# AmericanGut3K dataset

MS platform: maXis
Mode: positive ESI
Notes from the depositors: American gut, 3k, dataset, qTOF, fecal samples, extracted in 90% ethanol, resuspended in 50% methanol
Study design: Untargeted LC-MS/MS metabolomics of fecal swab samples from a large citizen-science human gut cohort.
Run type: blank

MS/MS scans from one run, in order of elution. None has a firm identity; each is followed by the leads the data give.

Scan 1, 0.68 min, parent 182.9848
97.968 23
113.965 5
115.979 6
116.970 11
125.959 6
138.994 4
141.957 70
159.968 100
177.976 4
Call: Likely inorganic or metal-containing ion. Estimated probability 0.80.

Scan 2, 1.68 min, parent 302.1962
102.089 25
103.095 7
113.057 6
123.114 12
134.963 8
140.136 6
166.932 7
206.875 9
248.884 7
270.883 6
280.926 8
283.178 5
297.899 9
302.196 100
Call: Best ion formula, uncertain: C15H28NO5+. A better scan would help confirm this.

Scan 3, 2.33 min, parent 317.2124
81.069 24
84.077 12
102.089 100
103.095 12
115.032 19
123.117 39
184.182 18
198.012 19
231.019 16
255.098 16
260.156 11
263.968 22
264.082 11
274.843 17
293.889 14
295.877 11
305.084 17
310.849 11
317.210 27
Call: Fragments with one fitting formula: 123.117 C9H15+, 81.069 C6H9+.

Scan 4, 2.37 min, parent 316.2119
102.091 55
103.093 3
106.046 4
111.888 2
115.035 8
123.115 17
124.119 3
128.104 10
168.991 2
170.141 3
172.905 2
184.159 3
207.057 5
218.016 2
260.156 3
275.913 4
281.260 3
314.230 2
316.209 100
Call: [M+H]+ of C16H29NO5; best candidate, uncertain: COC(=O)CCC(=O)OCCN1C(C)(C)CC(O)CC1(C)C. A better scan would help confirm this. Estimated probability 0.52.
Fragment ions: 102.091 = C5H12NO+ | 316.209 = precursor
Chance of each structure for C16H29NO5 [M+H]+: COC(=O)CCC(=O)OCCN1C(C)(C)CC(O)CC1(C)C (0.52) | C=C(CC(=O)OC)OOCCN1C(C)(C)CC(O)CC1(C)C (0.03) | not listed (0.45)

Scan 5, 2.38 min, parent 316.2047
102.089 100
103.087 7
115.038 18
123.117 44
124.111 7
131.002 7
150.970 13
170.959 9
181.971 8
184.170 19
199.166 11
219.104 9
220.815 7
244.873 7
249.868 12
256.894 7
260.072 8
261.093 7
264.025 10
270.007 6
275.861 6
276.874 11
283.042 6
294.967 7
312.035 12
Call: Fragments with one fitting formula: 124.111 C8H14N+, 123.117 C9H15+, 115.038 C5H7O3+, 103.087 C4H11N2O+.

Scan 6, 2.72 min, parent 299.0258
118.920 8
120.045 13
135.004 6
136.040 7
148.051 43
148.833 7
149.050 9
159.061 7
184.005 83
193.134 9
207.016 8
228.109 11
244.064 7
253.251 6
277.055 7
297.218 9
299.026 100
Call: Likely formula C10H10N4O3S2 ([M+H]+, ion C10H11N4O3S2+). Estimated probability 0.70.
Fragment ions: 120.045 = C7H6NO+ | 135.004 = C3H7N2S2+ | 136.040 = C7H6NO2+ | 148.051 = C7H6N3O+ | 184.005 = C5H4N4O2S+• | 299.026 = precursor
Chance of each structure for C10H10N4O3S2 [M+H]+: Cc1nnc(NS(=O)(=O)c2ccc(NC=O)cc2)s1 (in silico) (0.09) | 4-[(5-methyl-1,3,4-thiadiazol-2-yl)sulfamoyl]benzamide, Cc1nnc(NS(=O)(=O)c2ccc(C(N)=O)cc2)s1 (0.04) | not listed (0.87)

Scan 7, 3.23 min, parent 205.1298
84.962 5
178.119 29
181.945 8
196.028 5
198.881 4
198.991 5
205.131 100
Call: Best ion formula, uncertain: C10H18N2NaO+. A better scan would help confirm this. Estimated probability 0.84.
Fragment ions: 178.119 = C9H17NNaO+ | 205.131 = precursor

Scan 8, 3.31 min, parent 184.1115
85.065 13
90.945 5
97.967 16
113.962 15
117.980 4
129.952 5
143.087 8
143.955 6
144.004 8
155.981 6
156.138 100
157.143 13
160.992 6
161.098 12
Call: No annotation.

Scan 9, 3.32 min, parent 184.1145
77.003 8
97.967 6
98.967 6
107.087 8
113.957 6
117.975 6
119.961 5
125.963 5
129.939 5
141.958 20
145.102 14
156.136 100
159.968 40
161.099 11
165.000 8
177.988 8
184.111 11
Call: Likely inorganic or metal-containing ion. A better scan would help confirm this. Estimated probability 0.78.

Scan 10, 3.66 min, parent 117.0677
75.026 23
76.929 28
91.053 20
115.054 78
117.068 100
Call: Best ion formula, uncertain: C7H10Na+. A better scan would help confirm this.

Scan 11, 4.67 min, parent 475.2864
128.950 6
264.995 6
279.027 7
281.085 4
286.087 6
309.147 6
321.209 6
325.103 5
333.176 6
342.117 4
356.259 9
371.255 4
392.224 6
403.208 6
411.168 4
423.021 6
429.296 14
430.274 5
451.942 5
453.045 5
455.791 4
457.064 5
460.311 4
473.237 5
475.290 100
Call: Best ion formula, uncertain: C28H43O4S+. A better scan would help confirm this.

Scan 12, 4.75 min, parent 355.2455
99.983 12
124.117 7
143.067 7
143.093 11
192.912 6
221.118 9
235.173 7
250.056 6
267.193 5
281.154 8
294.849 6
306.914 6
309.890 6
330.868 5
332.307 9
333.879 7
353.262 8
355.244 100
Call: Best ion formula, uncertain: C18H36NaO5+. This ion alone may not settle the call.

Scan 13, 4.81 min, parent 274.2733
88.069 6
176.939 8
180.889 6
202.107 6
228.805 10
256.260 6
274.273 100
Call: Best ion formula, uncertain: C16H36NO2+.

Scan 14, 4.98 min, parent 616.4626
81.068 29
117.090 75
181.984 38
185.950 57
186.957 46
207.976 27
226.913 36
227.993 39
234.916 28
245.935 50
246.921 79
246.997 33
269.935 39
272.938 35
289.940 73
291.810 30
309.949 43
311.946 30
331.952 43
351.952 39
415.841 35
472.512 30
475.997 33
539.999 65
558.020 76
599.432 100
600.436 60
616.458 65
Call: Best ion formula, uncertain: C30H66NO11+. A better scan would help confirm this. Some main peaks are unassigned, so the spectrum may be mixed.

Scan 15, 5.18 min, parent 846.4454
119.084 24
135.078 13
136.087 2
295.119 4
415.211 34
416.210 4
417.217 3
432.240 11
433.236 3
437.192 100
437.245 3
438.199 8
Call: Best ion formula, uncertain: C48H64NO12+. This ion alone may not settle the call. Estimated probability 0.69.
Fragment ions: 415.211 = C24H31O6+ | 432.240 = C17H38NO11+ | 437.192 = C26H29O6+

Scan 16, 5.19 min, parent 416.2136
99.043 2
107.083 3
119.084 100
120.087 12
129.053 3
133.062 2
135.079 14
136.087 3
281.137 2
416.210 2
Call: Best ion formula, uncertain: C17H30N5O7+. This spectrum alone may not be enough to confirm it.

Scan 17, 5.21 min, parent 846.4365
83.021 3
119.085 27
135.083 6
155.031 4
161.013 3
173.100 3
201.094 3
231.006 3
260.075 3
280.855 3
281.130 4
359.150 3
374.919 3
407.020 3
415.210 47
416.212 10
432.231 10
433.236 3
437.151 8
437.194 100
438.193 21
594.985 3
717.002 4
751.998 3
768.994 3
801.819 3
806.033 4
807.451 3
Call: Best ion formula, uncertain: C48H64NO12+. This ion alone may not settle the call. Estimated probability 0.72.
Fragment ions: 119.085 = C9H11+ | 415.210 = C24H31O6+ | 432.231 = C31H30NO+ | 437.151 = C32H21O2+ | 437.194 = C26H29O6+ | 438.193 = C18H32NO11+

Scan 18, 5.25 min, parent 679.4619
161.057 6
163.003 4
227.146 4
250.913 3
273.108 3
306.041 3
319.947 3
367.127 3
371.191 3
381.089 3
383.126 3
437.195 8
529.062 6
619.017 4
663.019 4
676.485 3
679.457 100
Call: Best ion formula, uncertain: C33H68NaO12+. This ion alone may not settle the call.

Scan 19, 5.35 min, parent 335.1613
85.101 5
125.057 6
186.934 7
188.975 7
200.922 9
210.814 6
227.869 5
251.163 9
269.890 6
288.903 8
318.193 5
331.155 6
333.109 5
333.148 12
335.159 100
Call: Best ion formula, uncertain: C20H24NaO3+. This ion alone may not settle the call.
